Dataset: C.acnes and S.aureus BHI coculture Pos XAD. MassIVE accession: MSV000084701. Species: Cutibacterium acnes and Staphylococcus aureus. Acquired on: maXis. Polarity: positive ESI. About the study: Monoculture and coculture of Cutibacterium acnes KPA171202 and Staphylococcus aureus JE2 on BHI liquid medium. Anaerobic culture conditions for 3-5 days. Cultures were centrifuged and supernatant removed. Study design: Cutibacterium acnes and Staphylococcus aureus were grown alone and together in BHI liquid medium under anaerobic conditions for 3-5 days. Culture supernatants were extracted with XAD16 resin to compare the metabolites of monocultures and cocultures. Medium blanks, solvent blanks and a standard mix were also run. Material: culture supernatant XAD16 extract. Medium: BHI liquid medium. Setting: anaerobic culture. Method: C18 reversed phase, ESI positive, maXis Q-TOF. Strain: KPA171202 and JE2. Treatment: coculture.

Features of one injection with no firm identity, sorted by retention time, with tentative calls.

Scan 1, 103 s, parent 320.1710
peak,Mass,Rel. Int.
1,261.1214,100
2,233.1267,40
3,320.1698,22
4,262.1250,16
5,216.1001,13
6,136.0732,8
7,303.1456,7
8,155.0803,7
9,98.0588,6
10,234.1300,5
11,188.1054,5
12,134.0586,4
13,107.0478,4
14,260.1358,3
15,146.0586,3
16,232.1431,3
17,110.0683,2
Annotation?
Tentatively N=C(N)NCCCC1NC(=O)C(Cc2ccc(O)cc2)NC1=O or a related isomer (C15H21N5O3, [M+H]+). Confidence 0.67.
Chance of each structure for C15H21N5O3 [M+H]+: N=C(N)NCCCC1NC(=O)C(Cc2ccc(O)cc2)NC1=O, p=67%; other, p=33%

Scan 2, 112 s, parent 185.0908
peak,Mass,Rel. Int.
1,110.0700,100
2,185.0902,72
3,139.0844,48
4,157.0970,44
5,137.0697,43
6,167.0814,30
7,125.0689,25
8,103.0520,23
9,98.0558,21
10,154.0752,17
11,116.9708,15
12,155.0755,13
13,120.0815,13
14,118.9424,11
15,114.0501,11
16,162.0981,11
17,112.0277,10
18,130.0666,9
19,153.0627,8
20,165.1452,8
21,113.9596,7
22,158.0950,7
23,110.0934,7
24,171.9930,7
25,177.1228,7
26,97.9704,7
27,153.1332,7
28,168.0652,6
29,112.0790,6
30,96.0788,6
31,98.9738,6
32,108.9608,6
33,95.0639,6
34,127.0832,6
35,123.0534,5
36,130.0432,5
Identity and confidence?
The ion is C8H13N2O3+. A better scan would help confirm this.

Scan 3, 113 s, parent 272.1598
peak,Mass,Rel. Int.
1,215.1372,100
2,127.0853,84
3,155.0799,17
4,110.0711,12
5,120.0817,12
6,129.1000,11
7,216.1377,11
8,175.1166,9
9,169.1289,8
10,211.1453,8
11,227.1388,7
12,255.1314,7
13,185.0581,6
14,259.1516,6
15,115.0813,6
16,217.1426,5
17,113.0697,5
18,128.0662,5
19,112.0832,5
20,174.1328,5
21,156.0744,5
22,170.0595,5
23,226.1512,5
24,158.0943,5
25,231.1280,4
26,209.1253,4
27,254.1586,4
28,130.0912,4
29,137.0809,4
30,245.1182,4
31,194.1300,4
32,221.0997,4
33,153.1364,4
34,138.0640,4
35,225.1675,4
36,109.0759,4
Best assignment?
Ion C12H22N3O4+, likely [M+H]+ of C12H21N3O4; structure open. A better scan would help confirm this. Confidence 0.84.
Chance of each structure for C12H21N3O4 [M+H]+: Gly-Pro-Val, CC(C)C(NC(=O)C1CCCN1C(=O)CN)C(=O)O, p=17%; other, p=83%
